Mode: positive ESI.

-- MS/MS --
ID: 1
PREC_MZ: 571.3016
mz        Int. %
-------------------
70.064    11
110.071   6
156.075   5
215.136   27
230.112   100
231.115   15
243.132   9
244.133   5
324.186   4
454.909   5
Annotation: Ion C25H43N6O9+, likely [M+H]+ of C25H42N6O9; structure open. RT = 2.9 min.
Chance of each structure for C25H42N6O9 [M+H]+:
- CCC(C)C(NC(=O)C(N)CCC(=O)O)C(=O)NC(C(=O)N1CCCC1C(=O)NC(CC(N)=O)C(=O)O)C(C)C: 0.12
- something else: 0.88
Peak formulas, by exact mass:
- 70.064 C4H8N+
- 110.071 C5H8N3+

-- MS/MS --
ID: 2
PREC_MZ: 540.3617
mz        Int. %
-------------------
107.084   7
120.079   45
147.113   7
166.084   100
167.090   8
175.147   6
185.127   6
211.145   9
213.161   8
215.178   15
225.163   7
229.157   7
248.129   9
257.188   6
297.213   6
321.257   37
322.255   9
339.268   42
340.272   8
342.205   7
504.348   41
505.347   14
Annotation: [M+H]+ of C33H49NO5, probably Phe-DCA, CC(CCC(=O)NC(Cc1ccccc1)C(=O)O)C1CCC2C3CCC4CC(O)CCC4(C)C3CC(O)C12C. Likely class: Steroids and steroid derivatives. RT = 6.5 min.
Chance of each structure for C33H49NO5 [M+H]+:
- Phe-DCA, CC(CCC(=O)NC(Cc1ccccc1)C(=O)O)C1CCC2C3CCC4CC(O)CCC4(C)C3CC(O)C12C: 0.72
- Phenylalanine conjugated chenodeoxycholic acid, CC(CCC(=O)NC(Cc1ccccc1)C(=O)O)C1CCC2C3C(O)CC4CC(O)CCC4(C)C3CCC12C: 0.04
- something else: 0.24
Peak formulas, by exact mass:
- 107.084 C8H11+
- 120.079 C8H10N+ phenylalanine immonium
- 175.147 C13H19+
- 215.178 C16H23+
- 225.163 C17H21+
- 229.157 C16H21O+
- 248.129 C14H18NO3+ (piece *C(C)CCC(=O)NC(Cc1ccccc1)C(=O)O)
- 257.188 C18H25O+
- 321.257 C24H33+
- 339.268 C24H35O+
- 342.205 C21H28NO3+ (loss of C12H22O2)
- 504.348 C33H46NO3+ (loss of 2 H2O)

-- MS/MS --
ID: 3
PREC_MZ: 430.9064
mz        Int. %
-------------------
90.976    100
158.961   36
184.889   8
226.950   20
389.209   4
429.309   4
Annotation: Probably not a sample metabolite as such: salt cluster ion, C6H6O12Na7+. RT = 13.1 min

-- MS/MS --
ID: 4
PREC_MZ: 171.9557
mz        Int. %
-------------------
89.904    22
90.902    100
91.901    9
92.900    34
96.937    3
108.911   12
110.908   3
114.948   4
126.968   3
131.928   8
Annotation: Likely inorganic or metal-containing ion. RT = 13.3 min

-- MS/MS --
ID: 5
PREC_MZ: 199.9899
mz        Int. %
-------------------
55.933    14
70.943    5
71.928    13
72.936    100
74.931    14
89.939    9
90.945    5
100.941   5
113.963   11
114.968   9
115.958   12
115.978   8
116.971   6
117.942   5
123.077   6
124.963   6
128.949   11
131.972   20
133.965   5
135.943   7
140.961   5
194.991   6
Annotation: Likely inorganic or metal-containing ion. RT = 13.6 min

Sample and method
Organism or sample type: Homo sapiens
Instrument: maXis
Material: feces
Clinical group: Crohn's disease
Project: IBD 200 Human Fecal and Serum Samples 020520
